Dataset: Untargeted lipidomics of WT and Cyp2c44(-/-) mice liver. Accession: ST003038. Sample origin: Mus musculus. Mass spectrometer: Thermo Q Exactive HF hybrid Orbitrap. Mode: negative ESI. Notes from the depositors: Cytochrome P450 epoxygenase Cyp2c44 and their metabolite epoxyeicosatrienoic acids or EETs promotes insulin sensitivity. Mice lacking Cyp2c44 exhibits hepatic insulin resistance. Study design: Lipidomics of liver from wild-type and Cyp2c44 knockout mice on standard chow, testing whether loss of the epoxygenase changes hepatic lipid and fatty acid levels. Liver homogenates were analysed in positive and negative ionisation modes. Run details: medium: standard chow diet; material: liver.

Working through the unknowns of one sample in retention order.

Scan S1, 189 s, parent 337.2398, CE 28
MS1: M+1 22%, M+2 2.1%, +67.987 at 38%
strong (>30%): 337.2394 [precursor]
medium (5-30%): 319.2283 [C20H31O3-] 293.2494 [C19H33O2-] 167.1082 [C10H15O2-] 57.0349 [C3H5O-]
weak (<5%): 321.6904 314.8646 300.9807 251.0627 223.2061 215.2744 197.1191 [C11H17O3-] 169.1235 [C10H17O2-] 127.0767 [C7H11O2-] 97.0300 [C5H5O2-] 73.0289 [C3H5O2-] 59.0140 [C2H3O2-]
-> The ion is C20H33O4-. Likely class: Fatty Acyls. This scan alone may not settle the call.

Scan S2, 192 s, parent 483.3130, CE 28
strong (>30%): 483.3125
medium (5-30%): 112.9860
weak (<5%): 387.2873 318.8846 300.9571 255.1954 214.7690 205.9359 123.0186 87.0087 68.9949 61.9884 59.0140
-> The ion is C30H43O5-. This scan alone may not settle the call. The spectrum may be mixed.

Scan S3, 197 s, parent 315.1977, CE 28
strong (>30%): 313.2395 300.9667 297.2443 271.2070 [C19H27O-] 116.9287 97.0661 [C6H9O-] 87.0087 [C3H3O3-] 71.0494 [C4H7O-] 59.0141 [C2H3O2-]
medium (5-30%): 271.0521 215.1769 171.1035 [C9H15O3-] 123.0815 [C8H11O-] 112.9865 111.0815 [C7H11O-] 99.0457 [C5H7O2-] 57.0348 [C3H5O-]
-> Best ion formula, uncertain: C20H27O3-. The spectrum may be mixed.
Ranked candidates for C20H28O3 [M-H]-: CC1=CCCC2(C)OC2CCC(C)=CC2OC(=O)C(C)=C2CC1 (0.10) | Euniolide, C=C1C(=O)OC2CC(C)=CCCC(C)=CCCC3(C)OC3CC12 (0.06) | other (0.84)
